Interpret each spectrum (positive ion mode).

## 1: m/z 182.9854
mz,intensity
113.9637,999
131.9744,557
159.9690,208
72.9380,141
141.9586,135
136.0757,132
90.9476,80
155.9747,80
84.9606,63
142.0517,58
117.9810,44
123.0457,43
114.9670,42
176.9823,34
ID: Likely inorganic or metal-containing ion. (p = 0.80). It comes off at 81 s.

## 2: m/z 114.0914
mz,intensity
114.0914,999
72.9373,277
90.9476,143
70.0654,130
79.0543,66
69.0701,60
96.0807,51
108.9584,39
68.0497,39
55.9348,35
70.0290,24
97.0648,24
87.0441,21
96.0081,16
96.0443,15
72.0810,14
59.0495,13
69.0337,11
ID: Neutral losses: H2O to 96.0807, H2O + NH3 to 79.0543, CH3NO to 69.0701, C2H6O to 68.0497. Best ion formula, uncertain: C6H12NO+. It comes off at 80 s.

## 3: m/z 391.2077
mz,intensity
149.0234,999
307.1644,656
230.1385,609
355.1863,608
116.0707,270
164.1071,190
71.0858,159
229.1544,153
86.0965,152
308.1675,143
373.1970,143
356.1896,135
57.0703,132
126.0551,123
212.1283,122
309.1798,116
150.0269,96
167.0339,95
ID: Neutral losses: H2O to 373.1970, 2 H2O to 355.1863, C6H10O5 to 229.1544. C17H31N2O8+; most likely C17H30N2O8 as [M+H]+. No structure assigned. Likely class: Carboxylic acids and derivatives. This scan alone may not settle the call. (p = 0.86). It comes off at 83 s.

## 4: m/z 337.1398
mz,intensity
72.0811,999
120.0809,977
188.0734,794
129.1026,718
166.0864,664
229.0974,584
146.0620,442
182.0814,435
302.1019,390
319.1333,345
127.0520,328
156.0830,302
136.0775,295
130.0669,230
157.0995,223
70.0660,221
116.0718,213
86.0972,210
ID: Neutral losses: H2O + NH3 to 302.1019. C16H21N2O6+; most likely C16H20N2O6 as [M+H]+. No structure assigned. This scan alone may not settle the call. (p = 0.87). It comes off at 75 s.

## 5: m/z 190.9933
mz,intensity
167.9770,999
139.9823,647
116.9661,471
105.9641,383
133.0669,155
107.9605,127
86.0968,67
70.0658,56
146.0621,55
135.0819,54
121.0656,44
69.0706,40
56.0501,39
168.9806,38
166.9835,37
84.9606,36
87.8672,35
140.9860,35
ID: Likely inorganic or metal-containing ion. (p = 0.80). It comes off at 76 s.

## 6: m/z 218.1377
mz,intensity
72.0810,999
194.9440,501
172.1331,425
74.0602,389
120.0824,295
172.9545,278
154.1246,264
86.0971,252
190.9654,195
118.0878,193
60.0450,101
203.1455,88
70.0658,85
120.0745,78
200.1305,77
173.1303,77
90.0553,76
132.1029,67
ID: Neutral losses: CH2O2 to 172.1331, C6H10O4 to 72.0810. The ion is C10H20NO4+. Likely class: Carboxylic acids and derivatives. This scan alone may not settle the call. (p = 0.96). It comes off at 80 s.

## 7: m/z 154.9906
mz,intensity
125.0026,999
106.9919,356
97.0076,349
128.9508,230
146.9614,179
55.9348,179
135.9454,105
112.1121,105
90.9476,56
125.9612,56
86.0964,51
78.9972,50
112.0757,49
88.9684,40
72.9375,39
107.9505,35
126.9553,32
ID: Likely inorganic or metal-containing ion. This scan alone may not settle the call. (p = 0.73). It comes off at 78 s.

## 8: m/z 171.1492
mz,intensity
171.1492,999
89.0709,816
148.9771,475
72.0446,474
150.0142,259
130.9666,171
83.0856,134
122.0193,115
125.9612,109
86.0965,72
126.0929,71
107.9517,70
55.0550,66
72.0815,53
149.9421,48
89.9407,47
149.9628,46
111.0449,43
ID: [M+H]+ of C9H18N2O; best candidate, uncertain: 3-Cyclohexyl-1,1-dimethylurea, CN(C)C(=O)NC1CCCCC1. (p = 0.61). It comes off at 84 s.
Candidates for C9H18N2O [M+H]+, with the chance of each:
  3-Cyclohexyl-1,1-dimethylurea, CN(C)C(=O)NC1CCCCC1: 0.61
  other: 0.39

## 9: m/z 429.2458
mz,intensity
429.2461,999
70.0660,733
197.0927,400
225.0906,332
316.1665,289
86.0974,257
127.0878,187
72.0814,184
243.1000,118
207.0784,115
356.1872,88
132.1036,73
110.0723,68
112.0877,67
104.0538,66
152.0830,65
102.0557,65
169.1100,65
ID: Best ion formula, uncertain: C18H33N6O6+. This scan alone may not settle the call. (p = 0.69). It comes off at 75 s.

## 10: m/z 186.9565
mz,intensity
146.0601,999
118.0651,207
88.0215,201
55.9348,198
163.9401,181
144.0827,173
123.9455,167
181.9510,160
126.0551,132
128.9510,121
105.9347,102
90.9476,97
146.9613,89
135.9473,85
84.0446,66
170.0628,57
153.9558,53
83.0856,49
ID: Likely iron adduct ion: FeC4H5NO4+. (p = 0.97). It comes off at 78 s.

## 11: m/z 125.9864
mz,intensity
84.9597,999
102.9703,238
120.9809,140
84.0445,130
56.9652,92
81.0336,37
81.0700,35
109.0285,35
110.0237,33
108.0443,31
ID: Likely calcium adduct ion: CaC3H4NO2+. (p = 0.65). It comes off at 84 s.

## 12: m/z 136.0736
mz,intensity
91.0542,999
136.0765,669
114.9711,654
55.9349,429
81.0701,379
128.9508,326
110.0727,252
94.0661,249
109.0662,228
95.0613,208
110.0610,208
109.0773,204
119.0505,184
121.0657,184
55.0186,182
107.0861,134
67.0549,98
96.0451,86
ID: Fragments with one fitting formula: 95.0613 C5H7N2+, 94.0661 C6H8N+, 81.0701 C6H9+. Formula: undetermined. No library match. It comes off at 71 s.

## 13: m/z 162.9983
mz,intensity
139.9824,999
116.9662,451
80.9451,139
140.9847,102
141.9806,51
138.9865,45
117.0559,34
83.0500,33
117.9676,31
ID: Likely inorganic or metal-containing ion. (p = 0.80). It comes off at 74 s.

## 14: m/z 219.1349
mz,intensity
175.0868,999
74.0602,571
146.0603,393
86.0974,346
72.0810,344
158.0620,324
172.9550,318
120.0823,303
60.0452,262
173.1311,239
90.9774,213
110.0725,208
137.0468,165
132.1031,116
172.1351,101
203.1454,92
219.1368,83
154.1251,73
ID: The ion is C9H19N2O4+. This scan alone may not settle the call. It comes off at 72 s.

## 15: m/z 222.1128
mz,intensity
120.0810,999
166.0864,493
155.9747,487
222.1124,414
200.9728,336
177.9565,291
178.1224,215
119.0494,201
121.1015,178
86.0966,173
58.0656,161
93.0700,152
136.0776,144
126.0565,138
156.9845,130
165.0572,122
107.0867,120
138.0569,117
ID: Neutral losses: CO2 to 178.1224, C5H7NO3 to 93.0700. C12H16NO3+; most likely C12H15NO3 as [M+H]+. No structure assigned. (p = 0.89). It comes off at 76 s.
Candidates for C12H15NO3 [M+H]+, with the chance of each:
  3-phenyl-2-(propanoylamino)propanoic acid, CCC(=O)NC(Cc1ccccc1)C(=O)O: 0.16
  other: 0.84

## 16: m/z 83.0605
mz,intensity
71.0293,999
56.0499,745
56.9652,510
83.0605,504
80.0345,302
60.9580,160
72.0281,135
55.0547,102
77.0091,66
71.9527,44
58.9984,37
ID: Neutral losses: HCN to 56.0499. Best ion formula, uncertain: C4H7N2+. This spectrum alone may not be enough to confirm it. Much of the strong signal is not assigned to this ion. It comes off at 80 s.

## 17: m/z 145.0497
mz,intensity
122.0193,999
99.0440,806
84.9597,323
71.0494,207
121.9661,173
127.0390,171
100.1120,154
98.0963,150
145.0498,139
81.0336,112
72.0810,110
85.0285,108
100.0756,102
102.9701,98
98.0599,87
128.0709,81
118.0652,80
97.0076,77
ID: Neutral losses: H2O to 127.0390, CH2O2 to 99.0440, CH2O2 + H2O to 81.0336, C2H2O3 to 71.0494. The ion is C6H9O4+. Much of the strong signal is not assigned to this ion. It comes off at 84 s.

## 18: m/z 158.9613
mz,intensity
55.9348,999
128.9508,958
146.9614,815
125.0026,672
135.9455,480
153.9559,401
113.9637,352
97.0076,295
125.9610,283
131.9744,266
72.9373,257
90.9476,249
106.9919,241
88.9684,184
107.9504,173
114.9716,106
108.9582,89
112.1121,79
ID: Likely inorganic or metal-containing ion. (p = 0.80). It comes off at 82 s.

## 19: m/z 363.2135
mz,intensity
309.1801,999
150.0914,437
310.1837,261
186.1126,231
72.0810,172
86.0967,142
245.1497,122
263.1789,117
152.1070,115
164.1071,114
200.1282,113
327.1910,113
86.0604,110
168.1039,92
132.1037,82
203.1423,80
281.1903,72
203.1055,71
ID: Neutral losses: 2 H2O to 327.1910. C16H31N2O7+; most likely C16H30N2O7 as [M+H]+. No structure assigned. (p = 0.85). It comes off at 77 s.

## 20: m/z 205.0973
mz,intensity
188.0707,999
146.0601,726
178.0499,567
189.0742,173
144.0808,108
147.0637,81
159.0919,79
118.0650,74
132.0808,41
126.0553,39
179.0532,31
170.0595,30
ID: Neutral losses: NH3 to 188.0707. [M+H]+ of C11H12N2O2, probably Tryptophan, NC(Cc1c[nH]c2ccccc12)C(=O)O. Likely class: Indoles and derivatives. (p = 0.88). It comes off at 81 s.
Candidates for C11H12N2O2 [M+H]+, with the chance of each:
  Tryptophan, NC(Cc1c[nH]c2ccccc12)C(=O)O: 0.88
  other: 0.12

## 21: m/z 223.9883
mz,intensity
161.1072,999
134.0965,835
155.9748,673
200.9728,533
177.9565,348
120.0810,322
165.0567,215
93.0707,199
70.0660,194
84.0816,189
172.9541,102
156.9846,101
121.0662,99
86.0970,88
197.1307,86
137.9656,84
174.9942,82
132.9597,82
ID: Likely inorganic or metal-containing ion. This scan alone may not settle the call. (p = 0.78). It comes off at 86 s.

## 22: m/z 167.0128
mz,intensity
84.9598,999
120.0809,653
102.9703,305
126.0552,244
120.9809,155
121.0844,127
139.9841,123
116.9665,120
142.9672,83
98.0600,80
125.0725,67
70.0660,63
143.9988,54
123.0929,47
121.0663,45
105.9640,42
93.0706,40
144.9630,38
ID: Likely calcium adduct ion: CaC5H7N2O2+. This scan alone may not settle the call. (p = 0.84). It comes off at 73 s.

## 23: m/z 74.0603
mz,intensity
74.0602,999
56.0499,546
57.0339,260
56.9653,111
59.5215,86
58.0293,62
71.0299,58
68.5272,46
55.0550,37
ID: Neutral losses: NH3 to 57.0339, H2O to 56.0499. The ion is C3H8NO+. Possibly formed in the source. (p = 1.00). It comes off at 80 s.

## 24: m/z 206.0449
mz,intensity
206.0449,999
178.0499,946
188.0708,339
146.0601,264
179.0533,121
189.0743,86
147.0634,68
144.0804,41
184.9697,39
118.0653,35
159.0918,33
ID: Neutral losses: CO to 178.0499. [M+H]+ of C10H7NO4, probably xanthurenic acid, O=C(O)c1cc(O)c2cccc(O)c2n1. Likely class: Quinolines and derivatives. (p = 0.75). It comes off at 84 s.
Candidates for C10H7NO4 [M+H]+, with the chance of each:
  xanthurenic acid, O=C(O)c1cc(O)c2cccc(O)c2n1: 0.75
  other: 0.25

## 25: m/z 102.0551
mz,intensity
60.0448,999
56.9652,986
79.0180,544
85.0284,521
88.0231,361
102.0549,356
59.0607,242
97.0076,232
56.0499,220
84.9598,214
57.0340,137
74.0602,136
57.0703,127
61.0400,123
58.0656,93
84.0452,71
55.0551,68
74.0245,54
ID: Neutral losses: NH3 to 85.0284, C2H2O to 60.0448, CH3NO to 57.0340, CH2O2 to 56.0499. The ion is C4H8NO2+. Possibly formed in the source. It comes off at 79 s.

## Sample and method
Species: Mus musculus
Acquired on: Q-Exactive
Preparation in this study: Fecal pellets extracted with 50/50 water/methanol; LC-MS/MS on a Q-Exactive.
This injection: medium: high-fat diet; cage: 4; extract: 50/50 water/methanol; genotype: LDLR knockout; time: collection 14; treatment: room air control; setting: On counter; latitude and longitude as deposited: 32.84 N, 117.26 W; material: feces; dose: 8 weeks
Dataset: Mouse Fecal Metabolites
